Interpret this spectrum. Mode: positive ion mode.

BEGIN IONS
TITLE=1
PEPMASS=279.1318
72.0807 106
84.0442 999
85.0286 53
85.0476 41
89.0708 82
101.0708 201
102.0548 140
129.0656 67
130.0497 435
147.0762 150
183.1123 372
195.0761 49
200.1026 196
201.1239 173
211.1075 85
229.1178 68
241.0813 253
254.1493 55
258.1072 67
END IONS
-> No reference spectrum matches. No confident formula. Small ions: 147.0762 C5H11N2O3+, 130.0497 C5H8NO3+, 129.0656 C5H9N2O2+, 102.0548 C4H8NO2+, 101.0708 C4H9N2O+, 89.0708 C3H9N2O+, 85.0286 C4H5O2+, 84.0442 C4H6NO+, 72.0807 C4H10N+. Possible markers: 84.0442 (glutamate or glutamine fragment).
